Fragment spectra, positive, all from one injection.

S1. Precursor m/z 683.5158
very strong (above 60% of base peak)	308.148 [C16H22NO5+]
strong (25-60%)	364.210 [C20H30NO5+]
medium (5-25%)	494.347 [C28H48NO6+ loss of C10H23NO2] 309.150 306.131 326.159 [C16H24NO6+] 365.217 [C17H33O8+] 382.219 [C20H32NO6+] 290.137 [C16H20NO4+] 495.350 420.273 550.408 [C32H56NO6+ loss of C6H15NO2]
weak (below 5%)	262.139
Call: Ion formula probably C38H71N2O8+. This ion alone may not settle the call. RT 878 s.

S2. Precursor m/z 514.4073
very strong (above 60% of base peak)	255.122 [C13H19O5+] 181.049 [C9H9O4+]
strong (25-60%)	199.059 [C9H11O5+]
medium (5-25%)	256.125 367.246 497.382 [C29H53O6+ loss of NH3] 182.052 109.065 [C7H9O+]
Call: Ion C29H56NO6+, likely [M+NH4]+ of C29H52O6; structure open. Class: Fatty Acyls. RT 879 s.

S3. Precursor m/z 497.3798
very strong (above 60% of base peak)	181.048 [C9H9O4+] 255.121 [C13H19O5+]
strong (25-60%)	199.059 [C9H11O5+]
medium (5-25%)	256.123 109.065 [C7H9O+] 182.052
weak (below 5%)	367.248 [C21H35O5+ loss of C8H18O]
Call: Ion C29H53O6+, likely [M+H]+ of C29H52O6; structure open. RT 880 s.

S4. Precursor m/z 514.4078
very strong (above 60% of base peak)	255.123 [C13H19O5+]
strong (25-60%)	181.049 [C9H9O4+]
medium (5-25%)	199.059 [C9H11O5+] 256.125 367.247 497.383 [C29H53O6+ loss of NH3] 182.052
weak (below 5%)	109.065 [C7H9O+]
Call: Ion C29H56NO6+, likely [M+NH4]+ of C29H52O6; structure open. Class: Fatty Acyls. RT 880 s.

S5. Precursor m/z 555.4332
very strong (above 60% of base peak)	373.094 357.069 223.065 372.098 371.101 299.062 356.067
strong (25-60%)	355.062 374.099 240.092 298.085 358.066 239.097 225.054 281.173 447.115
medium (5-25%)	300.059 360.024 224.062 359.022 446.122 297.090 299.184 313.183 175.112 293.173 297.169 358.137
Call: Ion formula probably C31H59N2O6+. This ion alone may not settle the call. Much of the strong signal is not assigned to this ion. RT 881 s.

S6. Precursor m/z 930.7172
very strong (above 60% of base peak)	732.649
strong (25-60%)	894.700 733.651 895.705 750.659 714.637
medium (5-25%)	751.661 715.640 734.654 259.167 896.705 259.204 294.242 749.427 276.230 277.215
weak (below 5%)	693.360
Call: Losses from the precursor: 2 H2O to 894.700, C6H12O6 to 750.659. No formula scored well. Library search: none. RT 881 s.

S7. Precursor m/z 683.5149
very strong (above 60% of base peak)	308.148 [C16H22NO5+] 306.131
strong (25-60%)	362.196 [C20H28NO5+]
medium (5-25%)	494.355 288.121 [C16H18NO4+] 380.200 363.195 364.216 307.141 309.152 420.272 326.159 [C16H24NO6+] 409.385 381.203 269.101 [C13H17O6+] 324.139 492.337 382.225 [C20H32NO6+] 350.158 [C18H24NO6+] 325.156 606.474 [C36H64NO6+ loss of C2H7NO2] 422.214 642.389 278.135 262.145 [C15H20NO3+] 365.206 327.155 260.129 [C15H18NO3+]
Call: Ion formula probably C38H71N2O8+. This ion alone may not settle the call. RT 883 s.

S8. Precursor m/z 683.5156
very strong (above 60% of base peak)	306.131 [C16H20NO5+]
strong (25-60%)	362.197 [C20H28NO5+] 308.148 [C16H22NO5+] 307.133 288.123 [C16H18NO4+]
medium (5-25%)	364.206 380.205 363.192 382.222 [C20H32NO6+] 309.146 269.097 492.328 251.090 [C13H15O5+] 325.168 493.332 326.164 324.144 [C16H22NO6+] 410.387 497.308 [C27H45O8+ loss of C11H26N2] 381.207 437.269 244.135 [C15H18NO2+] 642.375 420.283 494.348 [C28H48NO6+ loss of C10H23NO2] 422.222 495.338 [C27H47N2O6+ loss of C11H24O2] 362.258
Call: Ion formula probably C38H71N2O8+. This ion alone may not settle the call. RT 884 s.

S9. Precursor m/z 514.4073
very strong (above 60% of base peak)	255.122 [C13H19O5+] 199.060 [C9H11O5+] 181.049 [C9H9O4+]
medium (5-25%)	311.184 256.125 367.247 200.063 497.384 [C29H53O6+ loss of NH3] 182.052 109.065 [C7H9O+]
weak (below 5%)	423.309
Call: Ion C29H56NO6+, likely [M+NH4]+ of C29H52O6; structure open. RT 884 s.

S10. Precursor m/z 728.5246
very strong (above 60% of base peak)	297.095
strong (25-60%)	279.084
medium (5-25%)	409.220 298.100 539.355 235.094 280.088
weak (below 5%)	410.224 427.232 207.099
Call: Ranked ion formulas (unconfirmed): C40H75NO8P+ (score 0.33, explains 98%). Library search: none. RT 885 s.

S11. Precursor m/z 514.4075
very strong (above 60% of base peak)	199.059 [C9H11O5+] 181.048 [C9H9O4+]
strong (25-60%)	255.121 [C13H19O5+] 311.183
medium (5-25%)	200.062 497.383 [C29H53O6+ loss of NH3] 367.246 423.308 256.123 109.065 [C7H9O+] 182.051
weak (below 5%)	312.187
Call: Ion C29H56NO6+, likely [M+NH4]+ of C29H52O6; structure open. RT 888 s.

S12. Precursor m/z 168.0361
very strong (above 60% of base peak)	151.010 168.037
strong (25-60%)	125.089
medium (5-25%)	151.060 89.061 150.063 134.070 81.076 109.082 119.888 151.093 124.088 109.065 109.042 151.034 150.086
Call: Losses from the precursor: NH3 to 151.010. No formula scored well. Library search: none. RT 889 s.

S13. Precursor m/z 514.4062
very strong (above 60% of base peak)	199.059 [C9H11O5+] 181.048 [C9H9O4+] 255.122 [C13H19O5+]
strong (25-60%)	367.247
medium (5-25%)	311.184 497.383 [C29H53O6+ loss of NH3] 256.123 200.065 109.065 [C7H9O+] 368.250 455.311 182.050 498.378 [C28H52NO6+ loss of CH4] 312.189 423.310
Call: Ion C29H56NO6+, likely [M+NH4]+ of C29H52O6; structure open. RT 890 s.

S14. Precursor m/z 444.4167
very strong (above 60% of base peak)	137.133 [C10H17+] 109.101 [C8H13+] 149.131 [C11H17+] 135.116 [C10H15+] 191.178 [C14H23+] 121.101 [C9H13+] 95.087 [C7H11+]
strong (25-60%)	163.149 [C12H19+] 177.162 [C13H21+] 81.072 123.117 [C9H15+] 107.086 [C8H11+] 217.195 [C16H25+] 427.392 [C30H51O+ loss of NH3] 235.206 [C16H27O+] 205.193 [C15H25+] 203.180 [C15H23+] 175.149 [C13H19+] 161.134 [C12H17+] 189.161 [C14H21+] 133.103
medium (5-25%)	111.118 [C8H15+] 409.380 [C30H49+ loss of H2O + NH3] 151.148 [C11H19+] 383.366 [C28H47+ loss of C2H7NO] 221.187 444.415 [precursor] 277.246
Call: Composition C30H54NO+; not identified further. A better scan would help confirm this. RT 896 s.

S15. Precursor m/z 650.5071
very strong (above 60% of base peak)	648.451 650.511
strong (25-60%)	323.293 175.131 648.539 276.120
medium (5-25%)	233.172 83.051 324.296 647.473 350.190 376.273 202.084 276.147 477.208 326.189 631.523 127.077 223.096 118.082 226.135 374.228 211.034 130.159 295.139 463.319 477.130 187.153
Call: Low-mass fragments fit 130.159 C8H20N+, 127.077 C7H11O2+. No formula scored well. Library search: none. RT 900 s.

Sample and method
Source given for the study: eudicotyledons
Instrument: Maxis II q-TOF
Preparation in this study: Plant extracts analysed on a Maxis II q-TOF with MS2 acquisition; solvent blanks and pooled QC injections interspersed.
Study: Various plant parts
